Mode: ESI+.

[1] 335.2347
81.070; I=22 = C6H9+
93.070; I=18 = C7H9+
95.086; I=30 = C7H11+
105.070; I=19 = C8H9+
107.086; I=21 = C8H11+
109.103; I=22
119.087; I=17
121.101; I=19
123.081; I=14 = C8H11O+
123.117; I=11 = C9H15+
131.087; I=13
133.101; I=17 = C10H13+
135.117; I=14 = C10H15+
145.103; I=24
147.117; I=20 = C11H15+
149.096; I=15 = C10H13O+
157.101; I=16 = C12H13+
159.117; I=37 = C12H15+
161.133; I=14 = C12H17+
169.104; I=11
171.117; I=16 = C13H15+
173.135; I=22
185.135; I=15
197.133; I=15 = C15H17+
199.148; I=15 = C15H19+
209.133; I=38 = C16H17+
211.148; I=19 = C16H19+
213.164; I=13 = C16H21+
223.148; I=20 = C17H19+
225.164; I=16 = C17H21+
227.143; I=28 = C16H19O+
253.195; I=12 = C19H25+ (loss of C5H6O)
271.205; I=14 = C19H27O+ (loss of C5H4)
317.230; I=25
319.242; I=41
335.238; I=100 = C24H31O+ (precursor)
ID: Best ion formula, uncertain: C24H31O+. The call may need more than this one scan. (p = 0.52). Observed at 246 s.

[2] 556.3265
81.070; I=25 = C6H9+
93.070; I=15 = C7H9+
95.086; I=38 = C7H11+
107.086; I=25 = C8H11+
109.101; I=29 = C8H13+
119.086; I=15 = C9H11+
121.101; I=21
126.022; I=34 = C2H8NO3S+
133.101; I=17 = C10H13+
135.117; I=19 = C10H15+
145.101; I=36 = C11H13+
147.117; I=19 = C11H15+
157.101; I=25 = C12H13+
159.117; I=51 = C12H15+
161.133; I=20 = C12H17+
169.104; I=14 = C10H17S+
171.117; I=18 = C13H15+
173.133; I=21 = C13H17+
185.133; I=19 = C14H17+
199.149; I=18 = C15H19+
211.149; I=16 = C16H19+
213.164; I=20 = C16H21+
225.164; I=15 = C17H21+
239.179; I=15 = C18H23+
251.179; I=24 = C19H23+
253.195; I=28 = C19H25+
267.210; I=91 = C20H27+
268.214; I=20
279.210; I=25 = C21H27+
321.257; I=18
349.289; I=35 = C26H37+
377.284; I=65 = C27H37O+
378.288; I=22
502.299; I=100 = C29H44NO4S+ (loss of 3 H2O)
503.302; I=42
520.310; I=21 = C29H46NO5S+ (loss of 2 H2O)
ID: Ion C29H50NO7S+, likely [M+H]+ of C29H49NO7S; structure open. Likely class: Steroids and steroid derivatives. (p = 0.86). Observed at 247 s.

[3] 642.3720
70.066; I=2
81.070; I=25 = C6H9+
86.097; I=3
99.080; I=4
105.071; I=2
107.087; I=3
109.065; I=7 = C7H9O+
116.072; I=2
126.022; I=100 = C2H8NO3S+
127.076; I=8 = C7H11O2+
128.018; I=4 = CH6NO6+
133.103; I=3
145.086; I=5 = C7H13O3+
145.103; I=2
147.119; I=2
149.135; I=2
159.117; I=5 = C12H15+
161.135; I=3
166.089; I=2
167.073; I=2
173.135; I=2
180.105; I=5 = C7H18NO2S+
206.085; I=2
234.080; I=5 = C9H16NO4S+
252.054; I=3
252.090; I=76 = C9H18NO5S+
253.093; I=9
254.091; I=3
301.159; I=4
303.173; I=2
337.258; I=3
355.264; I=11 = C24H35O2+
356.267; I=4
373.274; I=8 = C24H37O3+
386.243; I=2
447.347; I=5 = C28H47O4+
ID: Best ion formula, uncertain: C33H56NO9S+. (p = 0.89). Observed at 247 s.

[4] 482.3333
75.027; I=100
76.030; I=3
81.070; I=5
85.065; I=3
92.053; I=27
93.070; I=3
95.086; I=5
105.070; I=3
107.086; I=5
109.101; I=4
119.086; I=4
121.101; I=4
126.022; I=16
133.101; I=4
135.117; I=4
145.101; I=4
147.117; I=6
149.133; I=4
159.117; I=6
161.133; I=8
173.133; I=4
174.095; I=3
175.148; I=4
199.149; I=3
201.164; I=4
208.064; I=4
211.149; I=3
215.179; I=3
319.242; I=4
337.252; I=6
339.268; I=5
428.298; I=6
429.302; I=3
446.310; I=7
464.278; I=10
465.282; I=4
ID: Fragments with one fitting formula: 161.133 C12H17+, 159.117 C12H15+, 147.117 C11H15+, 107.086 C8H11+, 95.086 C7H11+, 81.070 C6H9+. No confident formula. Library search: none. Observed at 247 s.

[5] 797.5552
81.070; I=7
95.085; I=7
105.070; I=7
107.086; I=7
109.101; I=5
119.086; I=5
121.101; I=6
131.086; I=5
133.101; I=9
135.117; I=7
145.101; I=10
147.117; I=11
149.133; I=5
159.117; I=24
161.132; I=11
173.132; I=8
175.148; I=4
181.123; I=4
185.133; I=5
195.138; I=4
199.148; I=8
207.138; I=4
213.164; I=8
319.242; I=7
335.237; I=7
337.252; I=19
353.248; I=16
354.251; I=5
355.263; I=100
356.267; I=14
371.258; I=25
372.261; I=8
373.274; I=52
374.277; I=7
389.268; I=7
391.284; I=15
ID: Fragments with one fitting formula: 173.132 C13H17+, 161.132 C12H17+, 159.117 C12H15+, 149.133 C11H17+, 147.117 C11H15+, 145.101 C11H13+, 135.117 C10H15+, 133.101 C10H13+, 119.086 C9H11+, 107.086 C8H11+, 105.070 C8H9+, 95.085 C7H11+, 81.070 C6H9+. No confident formula. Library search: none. Observed at 248 s.

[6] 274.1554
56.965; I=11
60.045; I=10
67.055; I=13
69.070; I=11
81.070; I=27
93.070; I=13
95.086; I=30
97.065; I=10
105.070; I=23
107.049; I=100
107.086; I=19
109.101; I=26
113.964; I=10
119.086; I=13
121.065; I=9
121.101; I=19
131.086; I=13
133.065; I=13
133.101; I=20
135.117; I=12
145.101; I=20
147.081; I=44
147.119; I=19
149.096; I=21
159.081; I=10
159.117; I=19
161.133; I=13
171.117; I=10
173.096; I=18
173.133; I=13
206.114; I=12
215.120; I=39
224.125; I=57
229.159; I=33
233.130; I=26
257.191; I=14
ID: Fragments with one fitting formula: 173.133 C13H17+, 171.117 C13H15+, 161.133 C12H17+, 159.117 C12H15+, 145.101 C11H13+, 135.117 C10H15+, 133.101 C10H13+, 131.086 C10H11+, 119.086 C9H11+, 109.101 C8H13+, 107.086 C8H11+, 105.070 C8H9+, 95.086 C7H11+, 93.070 C7H9+, 81.070 C6H9+, 69.070 C5H9+, 67.055 C5H7+, 60.045 C2H6NO+. No confident formula. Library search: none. Observed at 248 s.

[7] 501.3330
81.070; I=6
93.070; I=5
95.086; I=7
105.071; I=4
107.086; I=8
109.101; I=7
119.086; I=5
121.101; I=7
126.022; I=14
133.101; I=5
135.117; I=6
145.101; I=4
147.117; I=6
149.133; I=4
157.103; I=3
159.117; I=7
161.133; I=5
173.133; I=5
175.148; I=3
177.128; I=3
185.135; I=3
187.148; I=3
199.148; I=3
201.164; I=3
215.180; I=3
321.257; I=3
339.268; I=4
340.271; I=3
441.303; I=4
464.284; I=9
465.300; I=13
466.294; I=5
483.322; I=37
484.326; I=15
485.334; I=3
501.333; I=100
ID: Mass differences fit H2O to 483.322. Fragments with one fitting formula: 173.133 C13H17+, 161.133 C12H17+, 159.117 C12H15+, 149.133 C11H17+, 147.117 C11H15+, 145.101 C11H13+, 135.117 C10H15+, 133.101 C10H13+, 119.086 C9H11+, 109.101 C8H13+, 107.086 C8H11+, 95.086 C7H11+, 93.070 C7H9+, 81.070 C6H9+. No confident formula. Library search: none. Observed at 249 s.

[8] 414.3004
67.055; I=21 = C5H7+
81.070; I=67 = C6H9+
93.070; I=38 = C7H9+
95.086; I=62 = C7H11+
97.101; I=21 = C7H13+
105.070; I=41 = C8H9+
107.086; I=66 = C8H11+
109.101; I=54 = C8H13+
119.086; I=45 = C9H11+
121.101; I=46
131.086; I=28 = C10H11+
133.101; I=56 = C10H13+
135.117; I=39 = C10H15+
145.101; I=60 = C11H13+
147.117; I=73 = C11H15+
149.133; I=30 = C11H17+
157.101; I=24 = C12H13+
159.117; I=100 = C12H15+
161.133; I=53 = C12H17+
171.117; I=23 = C13H15+
173.133; I=40 = C13H17+
175.148; I=22 = C13H19+
184.116; I=22
185.133; I=22 = C14H17+
187.148; I=25 = C14H19+
199.149; I=37 = C15H19+
206.081; I=27 = C11H12NO3+
213.164; I=28 = C16H21+
230.121; I=97
289.215; I=24 = C19H29O2+
290.102; I=86
292.117; I=53
337.252; I=22 = C24H33O+ (loss of C2H7NO2)
355.263; I=91 = C24H35O2+ (loss of C2H5NO)
356.267; I=26
397.310; I=58
ID: [M+H-2H2O]+ of C26H43NO5; a weak lead is Glycoursodeoxycholic acid, CC(CCC(=O)NCC(=O)O)C1CCC2C3C(O)CC4CC(O)CCC4(C)C3CCC12C or something close to it. (p = 0.67). Observed at 250 s.
Chance of each structure: Glycoursodeoxycholic acid, CC(CCC(=O)NCC(=O)O)C1CCC2C3C(O)CC4CC(O)CCC4(C)C3CCC12C as [M+H-2H2O]+, p=0.20; Glycohyodeoxycholic acid, CC(CCC(=O)NCC(=O)O)C1CCC2C3CC(O)C4CC(O)CCC4(C)C3CCC12C as [M+H-2H2O]+, p=0.08; CC(CCC(=O)O)C1CCC2C3C(O)CC4CC(OC(=O)CN)CCC4(C)C3CCC12C as [M+H-2H2O]+, p=0.07; CC(CCC(=O)NCC(=O)O)C1CCC2C3CC=C4CC(O)CCC4(C)C3CCC12C as [M+H-H2O]+, p=0.04; something else, p=0.61

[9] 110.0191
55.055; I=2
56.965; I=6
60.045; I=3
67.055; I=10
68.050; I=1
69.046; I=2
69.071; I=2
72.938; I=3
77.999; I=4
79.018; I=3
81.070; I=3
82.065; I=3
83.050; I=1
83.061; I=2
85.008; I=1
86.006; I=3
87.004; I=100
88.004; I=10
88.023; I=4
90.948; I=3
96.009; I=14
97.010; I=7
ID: Likely magnesium adduct ion: MgC2H4N3O+. (p = 0.91). Observed at 251 s.

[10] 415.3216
67.055; I=18 = C5H7+
69.070; I=19 = C5H9+
81.070; I=52 = C6H9+
93.070; I=29 = C7H9+
95.085; I=51 = C7H11+
97.101; I=22 = C7H13+
105.070; I=32 = C8H9+
107.086; I=58 = C8H11+
109.101; I=53 = C8H13+
119.086; I=49 = C9H11+
121.101; I=44
123.117; I=21 = C9H15+
131.086; I=19 = C10H11+
133.101; I=48 = C10H13+
135.117; I=31 = C10H15+
145.101; I=54 = C11H13+
147.117; I=62 = C11H15+
149.133; I=20 = C11H17+
159.117; I=64 = C12H15+
161.133; I=41 = C12H17+
171.117; I=19 = C13H15+
173.133; I=26 = C13H17+
187.149; I=20 = C14H19+
199.149; I=25 = C15H19+
213.164; I=28 = C16H21+
227.179; I=18 = C17H23+
230.121; I=70
255.210; I=20 = C19H27+
289.216; I=49 = C19H29O2+
290.102; I=41
292.117; I=21
303.231; I=24 = C20H31O2+
355.264; I=23 = C24H35O2+ (loss of C3H8O)
397.311; I=100 = C27H41O2+ (loss of H2O)
398.315; I=37
415.322; I=93 = C27H43O3+ (precursor)
ID: [M+H-2H2O]+ of C27H46O5; probably trihydroxycholestanoic acid, CC(CCCC(C)C1CCC2C3C(O)CC4CC(O)CCC4(C)C3CC(O)C12C)C(=O)O or a near isomer. (p = 0.80). Observed at 252 s.
Chance of each structure for C27H46O5 [M+H-2H2O]+: trihydroxycholestanoic acid, CC(CCCC(C)C1CCC2C3C(O)CC4CC(O)CCC4(C)C3CC(O)C12C)C(=O)O, p=0.20; CC(CCCC(C)C1CC(O)C2C3C(O)CC4CC(O)CCC4(C)C3CCC12C)C(=O)O, p=0.06; CCC1C(O)C2C(CC(O)C3(C)C(C(C)CC(C)C(=O)O)CCC23)C2(C)CCC(O)CC12, p=0.04; something else, p=0.70

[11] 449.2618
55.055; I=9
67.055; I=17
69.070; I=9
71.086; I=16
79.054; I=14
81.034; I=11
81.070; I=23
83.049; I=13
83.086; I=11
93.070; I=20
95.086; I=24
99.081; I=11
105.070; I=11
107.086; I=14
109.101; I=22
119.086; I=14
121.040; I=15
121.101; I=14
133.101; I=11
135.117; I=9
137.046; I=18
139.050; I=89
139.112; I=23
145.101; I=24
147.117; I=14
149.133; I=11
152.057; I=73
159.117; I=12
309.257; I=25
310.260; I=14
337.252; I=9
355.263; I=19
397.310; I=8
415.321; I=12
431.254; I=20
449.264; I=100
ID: Fragments with one fitting formula: 159.117 C12H15+, 149.133 C11H17+, 147.117 C11H15+, 145.101 C11H13+, 135.117 C10H15+, 133.101 C10H13+, 119.086 C9H11+, 109.101 C8H13+, 107.086 C8H11+, 105.070 C8H9+, 95.086 C7H11+, 93.070 C7H9+, 83.086 C6H11+, 81.070 C6H9+, 79.054 C6H7+, 71.086 C5H11+, 69.070 C5H9+, 67.055 C5H7+, 55.055 C4H7+. No confident formula. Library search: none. Observed at 252 s.

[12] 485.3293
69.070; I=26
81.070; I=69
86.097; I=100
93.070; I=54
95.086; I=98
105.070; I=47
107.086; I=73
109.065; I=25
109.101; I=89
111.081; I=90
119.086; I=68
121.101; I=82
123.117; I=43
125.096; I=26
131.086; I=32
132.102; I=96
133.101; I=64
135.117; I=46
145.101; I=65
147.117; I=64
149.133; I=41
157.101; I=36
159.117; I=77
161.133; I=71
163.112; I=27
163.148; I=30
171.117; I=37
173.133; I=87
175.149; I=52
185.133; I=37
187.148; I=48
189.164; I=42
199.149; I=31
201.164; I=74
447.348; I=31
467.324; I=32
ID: Fragments with one fitting formula: 173.133 C13H17+, 171.117 C13H15+, 163.148 C12H19+, 161.133 C12H17+, 159.117 C12H15+, 157.101 C12H13+, 149.133 C11H17+, 147.117 C11H15+, 145.101 C11H13+, 135.117 C10H15+, 133.101 C10H13+, 131.086 C10H11+, 123.117 C9H15+, 119.086 C9H11+, 109.101 C8H13+, 107.086 C8H11+, 105.070 C8H9+, 95.086 C7H11+, 93.070 C7H9+, 86.097 C5H12N+, 81.070 C6H9+, 69.070 C5H9+. Often a marker: 86.097 (leucine or isoleucine immonium); isomers are possible. No confident formula. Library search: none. Observed at 253 s.

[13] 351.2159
81.070; I=73 = C6H9+
93.070; I=38 = C7H9+
95.086; I=58 = C7H11+
105.070; I=35 = C8H9+
107.086; I=50 = C8H11+
109.101; I=42 = C8H13+
119.086; I=47 = C9H11+
121.101; I=52
125.096; I=28 = C8H13O+
131.086; I=37 = C10H11+
133.101; I=60 = C10H13+
135.117; I=34 = C10H15+
145.101; I=53 = C11H13+
147.117; I=46 = C11H15+
149.133; I=28 = C11H17+
151.112; I=31 = C10H15O+
157.101; I=67 = C12H13+
159.117; I=68 = C12H15+
171.117; I=32 = C13H15+
173.133; I=45 = C13H17+
175.148; I=43 = C13H19+
185.133; I=33 = C14H17+
197.133; I=38
199.148; I=34 = C15H19+
211.148; I=32
221.153; I=60 = C14H21O2+
241.195; I=31 = C18H25+
271.210; I=33
281.225; I=30
287.200; I=100 = C19H27O2+ (loss of CH2O2 + H2O)
289.216; I=55 = C19H29O2+ (loss of CH2O3)
299.241; I=70
305.211; I=59 = C19H29O3+ (loss of CH2O2)
315.195; I=30 = C20H27O3+ (loss of 2 H2O)
317.252; I=58
335.238; I=31
ID: Ion C20H31O5+, likely [M+H]+ of C20H30O5; structure open. (p = 0.89). Observed at 253 s.

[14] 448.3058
67.055; I=18 = C5H7+
79.054; I=14 = C6H7+
81.034; I=24 = C5H5O+
81.070; I=31 = C6H9+
83.086; I=19 = C6H11+
93.070; I=24 = C7H9+
95.085; I=26 = C7H11+
97.101; I=21 = C7H13+
105.070; I=17 = C8H9+
107.086; I=20 = C8H11+
109.101; I=26 = C8H13+
119.086; I=20 = C9H11+
121.040; I=19
121.101; I=20
125.096; I=14 = C8H13O+
133.065; I=14 = C9H9O+
133.101; I=18 = C10H13+
137.046; I=47
139.050; I=88
139.112; I=17 = C9H15O+
145.101; I=57 = C11H13+
147.117; I=25 = C11H15+
149.133; I=24 = C11H17+
152.057; I=100
159.117; I=17 = C12H15+
199.148; I=16 = C15H19+
213.164; I=14 = C16H21+
309.257; I=92 = C23H33+
310.260; I=27
337.252; I=26 = C24H33O+
355.263; I=53 = C24H35O2+ (loss of C2H7NO3)
356.266; I=14
373.273; I=16 = C24H37O3+ (loss of C2H5NO2)
430.298; I=17 = C26H40NO4+ (loss of H2O)
431.256; I=28
448.303; I=34 = C26H42NO5+ (precursor)
ID: Ion C26H42NO5+, likely [M+H]+ of C26H41NO5; structure open. Likely class: Steroids and steroid derivatives. (p = 0.78). Observed at 254 s.
Chance of each structure for C26H41NO5 [M+H]+: CC(CCC(=O)NCC(=O)O)C1CCC2C3CCC4CC(O)CCC4(C)C3CC(=O)C12C (in silico), p=0.14; something else, p=0.86

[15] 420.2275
81.070; I=2
93.070; I=3
95.085; I=3
105.070; I=2
107.086; I=2
109.101; I=1
121.102; I=1
124.076; I=2
130.065; I=35 = C9H8N+
131.069; I=3
133.101; I=2
139.050; I=1
145.101; I=2
147.117; I=2
159.117; I=1
164.071; I=2
166.086; I=62 = C9H12NO2+
167.090; I=7
180.102; I=18 = C10H14NO2+
181.105; I=2
239.179; I=2
277.132; I=1
280.120; I=1
285.185; I=1
291.170; I=11 = C16H23N2O3+
292.173; I=2
295.143; I=100 = C18H19N2O2+
296.147; I=24
297.150; I=1
303.169; I=6 = C17H23N2O3+
304.173; I=1
339.231; I=2
369.242; I=2
387.253; I=2
403.248; I=7
405.264; I=1
ID: Best ion formula, uncertain: C25H30N3O3+. (p = 0.61). Observed at 255 s.

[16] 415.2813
81.070; I=56 = C6H9+
93.070; I=32 = C7H9+
95.085; I=63 = C7H11+
99.080; I=43 = C6H11O+
105.070; I=39 = C8H9+
107.086; I=54 = C8H11+
109.101; I=48 = C8H13+
119.086; I=53 = C9H11+
121.101; I=43
131.086; I=31 = C10H11+
133.101; I=61 = C10H13+
137.096; I=28 = C9H13O+
145.101; I=47 = C11H13+
147.117; I=47 = C11H15+
149.096; I=35 = C10H13O+
157.101; I=26 = C12H13+
159.117; I=54 = C12H15+
161.133; I=33 = C12H17+
171.117; I=28 = C13H15+
173.132; I=27 = C13H17+
175.112; I=25 = C12H15O+
185.133; I=32 = C14H17+
199.148; I=26 = C15H19+
201.128; I=28 = C14H17O+
209.133; I=30 = C16H17+
211.148; I=55 = C16H19+
225.164; I=37 = C17H21+
247.169; I=59 = C16H23O2+
255.178; I=29
261.185; I=67 = C17H25O2+
273.185; I=30 = C18H25O2+
292.117; I=31
361.252; I=54 = C26H33O+ (loss of 3 H2O)
379.262; I=65 = C26H35O2+ (loss of 2 H2O)
397.281; I=100
398.285; I=31
ID: Composition C26H39O4+; not identified further. (p = 1.00). Observed at 255 s.
Chance of each structure for C26H38O4 [M+H]+: CC=C1C(=O)C2C(CCC3(C)C(C(C)CCC(=O)O)CCC23)C2(C)CCC(=O)CC12, p=0.18; something else, p=0.82

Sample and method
Sample origin: Mus musculus
MS platform: Q-Exactive
Preparation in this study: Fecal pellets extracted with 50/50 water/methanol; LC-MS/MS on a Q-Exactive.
Treatment: room air control
Dose: 8 weeks
Latitude and longitude as deposited: 32.84 N, 117.26 W
Cage: 3
Material: feces
Setting: On counter
Time: collection 11
Genotype: LDLR knockout
Extract: 50/50 water/methanol
Medium: high-fat diet
Data set: Mouse Fecal Metabolites
Accession: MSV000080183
